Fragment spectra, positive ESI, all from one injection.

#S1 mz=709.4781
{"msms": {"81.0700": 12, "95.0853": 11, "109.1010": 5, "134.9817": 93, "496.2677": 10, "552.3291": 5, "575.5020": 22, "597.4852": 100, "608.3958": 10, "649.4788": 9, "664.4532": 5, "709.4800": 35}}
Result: Ion C38H71NaO8P+, likely [M+Na]+ of C38H71O8P; structure open. Class: Glycerophospholipids. (p = 0.90). Retention 5.8 min.
Chance of each structure for C38H71O8P [M+Na]+: CCCCCC=CCC=CCCCCCCCC(=O)OC(COC(=O)CCCCCCCCCCCCCCC)COP(=O)(O)OC 0.30; CCCC=CCC=CCCCCCCCC(=O)OC(COC(=O)CCCCCCCCCCCCCCCCC)COP(=O)(O)OC 0.05; CCCCCCC=CCC=CCCCCCCCC(=O)OC(COC(=O)CCCCCCCCCCCCCC)COP(=O)(O)OC 0.05; CCCCC=CCCCCCCCC(=O)OCC(COP(=O)(O)OC)OC(=O)CCCCCCCCCC=CCCCCCCCC 0.04; CCCCC=CCC=CCCCCCCCC(=O)OC(COC(=O)CCCCCCCCCCCCCCCC)COP(=O)(O)OC 0.03; something else 0.53

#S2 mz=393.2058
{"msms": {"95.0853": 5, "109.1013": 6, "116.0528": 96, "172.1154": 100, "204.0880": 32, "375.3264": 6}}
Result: Ion C18H37N2OS3+, likely [M+H]+ of C18H36N2OS3; structure open. (p = 0.75). Retention 5.8 min.
Chance of each structure for C18H36N2OS3 [M+H]+: CCCCN(CCCC)C(=O)SSC(=S)N(CCCC)CCCC (in silico) 0.10; CCCCN(CCCC)C(=S)S(=O)C(=S)N(CCCC)CCCC (in silico) 0.05; something else 0.85

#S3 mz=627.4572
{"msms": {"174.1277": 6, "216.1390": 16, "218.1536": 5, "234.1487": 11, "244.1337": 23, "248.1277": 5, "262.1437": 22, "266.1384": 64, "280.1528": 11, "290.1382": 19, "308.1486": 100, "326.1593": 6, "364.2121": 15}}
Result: Fragments with one fitting formula: 174.1277 C12H16N+. Tentative formulas, best first: C34H63N2O8+ (score 0.35, explains 94%). Retention 5.8 min.

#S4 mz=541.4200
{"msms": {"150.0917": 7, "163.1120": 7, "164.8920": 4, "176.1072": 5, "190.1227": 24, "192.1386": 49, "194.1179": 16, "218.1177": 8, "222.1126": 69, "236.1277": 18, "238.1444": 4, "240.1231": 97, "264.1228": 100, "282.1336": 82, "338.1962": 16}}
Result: Fragments with one fitting formula: 163.1120 C11H15O+, 150.0917 C9H12NO+. Tentative formulas, best first: C30H57N2O6+ (score 0.32, explains 84%). Retention 5.8 min.

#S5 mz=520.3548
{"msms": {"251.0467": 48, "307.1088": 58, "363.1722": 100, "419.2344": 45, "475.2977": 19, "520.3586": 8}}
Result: Losses from the precursor: C2H7N to 475.2977. Assigned ions: 363.1722 C20H28O4P+, 307.1088 C16H20O4P+. [M+NH4]+ of C30H47O4P; best candidate, uncertain: bis(2,4-ditert-butylphenyl) ethyl phosphate, CCOP(=O)(Oc1ccc(C(C)(C)C)cc1C(C)(C)C)Oc1ccc(C(C)(C)C)cc1C(C)(C)C. (p = 0.65). Retention 5.8 min.
Chance of each structure for C30H47O4P [M+NH4]+: bis(2,4-ditert-butylphenyl) ethyl phosphate, CCOP(=O)(Oc1ccc(C(C)(C)C)cc1C(C)(C)C)Oc1ccc(C(C)(C)C)cc1C(C)(C)C 0.65; something else 0.35

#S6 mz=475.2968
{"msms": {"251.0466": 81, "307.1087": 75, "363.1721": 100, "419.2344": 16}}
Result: Losses from the precursor: C4H8 to 419.2344. [M+H]+ of C28H43O4P; best candidate, uncertain: bis(2,4-ditert-butylphenyl) hydrogen phosphate, CC(C)(C)c1ccc(OP(=O)(O)Oc2ccc(C(C)(C)C)cc2C(C)(C)C)c(C(C)(C)C)c1. Class: Organic phosphoric acids and derivatives. (p = 0.59). Retention 5.9 min.
Chance of each structure for C28H43O4P [M+H]+: bis(2,4-ditert-butylphenyl) hydrogen phosphate, CC(C)(C)c1ccc(OP(=O)(O)Oc2ccc(C(C)(C)C)cc2C(C)(C)C)c(C(C)(C)C)c1 0.59; something else 0.41

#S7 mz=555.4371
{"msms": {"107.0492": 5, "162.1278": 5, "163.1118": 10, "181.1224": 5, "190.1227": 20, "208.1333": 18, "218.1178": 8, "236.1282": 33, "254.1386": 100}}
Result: Tentative composition C31H59N2O6+. (p = 0.57). Retention 5.9 min.

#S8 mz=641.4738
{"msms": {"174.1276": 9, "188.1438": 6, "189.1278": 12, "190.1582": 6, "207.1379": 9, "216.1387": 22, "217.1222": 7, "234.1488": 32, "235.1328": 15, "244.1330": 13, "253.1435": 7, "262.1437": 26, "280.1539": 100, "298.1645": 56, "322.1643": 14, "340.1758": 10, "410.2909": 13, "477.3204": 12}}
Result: Assigned ions: 298.1645 C15H24NO5+, 280.1539 C15H22NO4+, 262.1437 C15H20NO3+, 235.1328 C14H19O3+, 234.1488 C14H20NO2+, 216.1387 C14H18NO+. Tentative composition C35H65N2O8+. (p = 0.67). Retention 5.9 min.

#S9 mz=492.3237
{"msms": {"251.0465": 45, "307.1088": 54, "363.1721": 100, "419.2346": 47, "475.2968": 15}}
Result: Losses from the precursor: NH3 to 475.2968. [M+NH4]+ of C28H43O4P; best candidate, uncertain: bis(2,4-ditert-butylphenyl) hydrogen phosphate, CC(C)(C)c1ccc(OP(=O)(O)Oc2ccc(C(C)(C)C)cc2C(C)(C)C)c(C(C)(C)C)c1. Class: Organic phosphoric acids and derivatives. (p = 0.64). Retention 5.9 min.
Chance of each structure for C28H43O4P [M+NH4]+: bis(2,4-ditert-butylphenyl) hydrogen phosphate, CC(C)(C)c1ccc(OP(=O)(O)Oc2ccc(C(C)(C)C)cc2C(C)(C)C)c(C(C)(C)C)c1 0.64; bis(2,6-ditert-butylphenyl) hydrogen phosphate, CC(C)(C)c1cccc(C(C)(C)C)c1OP(=O)(O)Oc1c(C(C)(C)C)cccc1C(C)(C)C 0.04; bis(3,5-ditert-butylphenyl) hydrogen phosphate, CC(C)(C)c1cc(OP(=O)(O)Oc2cc(C(C)(C)C)cc(C(C)(C)C)c2)cc(C(C)(C)C)c1 0.03; something else 0.29

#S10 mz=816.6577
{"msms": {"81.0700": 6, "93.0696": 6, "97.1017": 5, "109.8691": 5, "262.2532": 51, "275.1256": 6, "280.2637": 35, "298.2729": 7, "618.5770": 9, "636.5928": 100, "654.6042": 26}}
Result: Losses from the precursor: C6H10O5 to 654.6042, C6H12O6 to 636.5928. Main product ions: 654.6042 C40H80NO5+, 636.5928 C40H78NO4+, 280.2637 C18H34NO+, 262.2532 C18H32N+. A weak lead: HexCer 40:1;O4, C46H89NO10, [M+H]+. (p = 0.66). Retention 5.9 min.

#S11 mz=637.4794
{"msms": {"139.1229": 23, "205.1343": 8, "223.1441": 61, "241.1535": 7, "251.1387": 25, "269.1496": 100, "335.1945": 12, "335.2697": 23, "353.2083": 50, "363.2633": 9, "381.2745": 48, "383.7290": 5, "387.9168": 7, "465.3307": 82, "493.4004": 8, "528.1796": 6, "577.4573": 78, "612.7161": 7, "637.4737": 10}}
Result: Losses from the precursor: C2H4O2 to 577.4573. Ion C36H65N2O7+, likely [M+H]+ of C36H64N2O7; structure open. Another ion of the same compound would help confirm this. (p = 0.76). Retention 5.9 min.

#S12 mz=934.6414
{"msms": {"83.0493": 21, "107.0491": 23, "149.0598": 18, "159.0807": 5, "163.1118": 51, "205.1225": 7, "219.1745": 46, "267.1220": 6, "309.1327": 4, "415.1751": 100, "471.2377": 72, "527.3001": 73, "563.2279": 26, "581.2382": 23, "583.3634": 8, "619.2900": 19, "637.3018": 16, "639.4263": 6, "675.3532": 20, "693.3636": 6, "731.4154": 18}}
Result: [M+NH4]+ of C56H84O10, probably CC(C)(C)c1cc(CCC(=O)OCC(CO)(COC(=O)CCc2cc(C(C)(C)C)c(O)c(C(C)(C)C)c2)COC(=O)CCc2cc(C(C)(C)C)c(O)c(C(C)(C)C)c2)cc(C(C)(C)C)c1O. (p = 0.75). Retention 6.0 min.
Chance of each structure for C56H84O10 [M+NH4]+: CC(C)(C)c1cc(CCC(=O)OCC(CO)(COC(=O)CCc2cc(C(C)(C)C)c(O)c(C(C)(C)C)c2)COC(=O)CCc2cc(C(C)(C)C)c(O)c(C(C)(C)C)c2)cc(C(C)(C)C)c1O 0.75; something else 0.25

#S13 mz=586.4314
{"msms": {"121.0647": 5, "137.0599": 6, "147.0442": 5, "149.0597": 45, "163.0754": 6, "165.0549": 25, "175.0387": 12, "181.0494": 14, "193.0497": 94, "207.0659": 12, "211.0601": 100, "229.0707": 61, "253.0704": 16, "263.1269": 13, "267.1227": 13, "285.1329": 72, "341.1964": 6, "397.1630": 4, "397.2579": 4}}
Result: Fragment formulas: 285.1329 C14H21O6+, 229.0707 C10H13O6+, 211.0601 C10H11O5+, 193.0497 C10H9O4+, 165.0549 C9H9O3+, 149.0597 C9H9O2+. Ion C32H60NO8+, likely [M+NH4]+ of C32H56O8; structure open. (p = 0.73). Retention 6.0 min.

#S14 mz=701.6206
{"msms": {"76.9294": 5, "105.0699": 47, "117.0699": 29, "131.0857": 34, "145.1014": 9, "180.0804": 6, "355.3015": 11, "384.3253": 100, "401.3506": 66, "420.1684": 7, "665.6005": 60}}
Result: Losses from the precursor: 2 H2O to 665.6005. Main product ions: 665.6005 C44H77N2O2+, 384.3253 C26H42NO+. [M+H]+ of C44H80N2O4; a weak lead is CCCCCCC(O)CCCCCCCCCCC(=O)NCc1cccc(CNC(=O)CCCCCCCCCCC(O)CCCCCC)c1 or something close to it. Class: Fatty Acyls. (p = 0.52). Retention 6.0 min.
Chance of each structure for C44H80N2O4 [M+H]+: CCCCCCC(O)CCCCCCCCCCC(=O)NCc1cccc(CNC(=O)CCCCCCCCCCC(O)CCCCCC)c1 0.52; something else 0.48

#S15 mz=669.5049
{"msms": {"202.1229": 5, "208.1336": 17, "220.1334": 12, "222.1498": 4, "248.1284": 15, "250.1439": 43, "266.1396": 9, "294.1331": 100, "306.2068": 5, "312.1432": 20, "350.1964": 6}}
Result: Tentative formulas, best first: C37H69N2O8+ (score 0.68, explains 97%). Retention 6.0 min.

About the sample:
Sample origin: Zea mays
Instrument: Q-Exactive
Preparation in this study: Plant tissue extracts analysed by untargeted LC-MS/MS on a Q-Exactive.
Material: root
Time: time point T3
Treatment: uninoculated control
Dataset: Corn Time Laps II
Accession: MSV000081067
